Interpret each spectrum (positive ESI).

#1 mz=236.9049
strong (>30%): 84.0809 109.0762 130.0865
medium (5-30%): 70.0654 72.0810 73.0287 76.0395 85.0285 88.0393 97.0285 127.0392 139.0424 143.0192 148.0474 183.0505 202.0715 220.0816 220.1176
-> Formula: undetermined. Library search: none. Elutes at 0.2 min.

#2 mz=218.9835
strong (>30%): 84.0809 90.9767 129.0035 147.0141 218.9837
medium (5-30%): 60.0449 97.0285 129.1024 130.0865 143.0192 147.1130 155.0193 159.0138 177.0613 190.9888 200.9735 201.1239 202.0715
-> Best ion formula, uncertain: C7H4N2NaO3S+. This spectrum alone may not be enough to confirm it. Much of the strong signal is not assigned to this ion. Elutes at 0.2 min.

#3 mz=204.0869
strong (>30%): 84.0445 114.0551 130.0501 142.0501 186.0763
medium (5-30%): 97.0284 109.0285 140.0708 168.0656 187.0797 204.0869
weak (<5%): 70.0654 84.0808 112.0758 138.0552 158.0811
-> C8H14NO5+; most likely C8H13NO5 as [M+H]+. No structure assigned. (p = 0.85). Elutes at 0.3 min.
Peaks: m/z 84.0445 C4H6NO+; m/z 97.0284 C5H5O2+; m/z 109.0285 C6H5O2+; m/z 112.0758 C6H10NO+; m/z 114.0551 C5H8NO2+; m/z 130.0501 C5H8NO3+; m/z 140.0708 C7H10NO2+; m/z 142.0501 C6H8NO3+; m/z 158.0811 C7H12NO3+; m/z 168.0656 C8H10NO3+; m/z 186.0763 C8H12NO4+; m/z 204.0869 precursor

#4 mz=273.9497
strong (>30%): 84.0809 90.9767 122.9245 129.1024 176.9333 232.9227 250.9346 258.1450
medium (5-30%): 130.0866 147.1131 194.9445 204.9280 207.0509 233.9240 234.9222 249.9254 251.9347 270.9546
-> Likely inorganic or metal-containing ion. (p = 0.80). Elutes at 0.2 min.

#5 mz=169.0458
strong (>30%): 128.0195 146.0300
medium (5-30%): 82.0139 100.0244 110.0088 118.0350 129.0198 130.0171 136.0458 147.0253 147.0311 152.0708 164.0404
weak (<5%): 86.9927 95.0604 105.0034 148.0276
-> Probably not a sample metabolite as such: magnesium adduct ion, MgC5H9N2O3+. A better scan would help confirm this. (p = 0.91). Elutes at 0.2 min.

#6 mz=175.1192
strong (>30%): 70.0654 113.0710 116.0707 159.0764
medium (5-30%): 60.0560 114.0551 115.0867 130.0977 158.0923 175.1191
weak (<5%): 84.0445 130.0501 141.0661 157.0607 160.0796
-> Likely Arginine, NC(N)=NCCCC(N)C(=O)O (C6H14N4O2, [M+H]+). (p = 0.88). Elutes at 0.2 min.
Peaks: m/z 70.0654 C4H8N+; m/z 84.0445 C4H6NO+; m/z 113.0710 C5H9N2O+; m/z 114.0551 C5H8NO2+; m/z 115.0867 C5H11N2O+; m/z 116.0707 C5H10NO2+; m/z 130.0977 C5H12N3O+; m/z 158.0923 C6H12N3O2+; m/z 175.1191 precursor
Structure candidates for C6H14N4O2 [M+H]+, most likely first: Arginine, NC(N)=NCCCC(N)C(=O)O: 88%; none of these: 12%

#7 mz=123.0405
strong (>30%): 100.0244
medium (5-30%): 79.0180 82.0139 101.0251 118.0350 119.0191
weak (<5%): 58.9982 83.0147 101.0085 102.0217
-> Probably not a sample metabolite as such: magnesium adduct ion, MgC4H7N2O+. (p = 0.60). Elutes at 0.2 min.

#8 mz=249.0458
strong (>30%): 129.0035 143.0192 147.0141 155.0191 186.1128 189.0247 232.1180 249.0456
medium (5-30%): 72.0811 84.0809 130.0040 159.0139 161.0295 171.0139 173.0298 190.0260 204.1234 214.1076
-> Precursor loses C2H4O2 to 189.0247. Formula: undetermined. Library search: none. Elutes at 0.3 min.
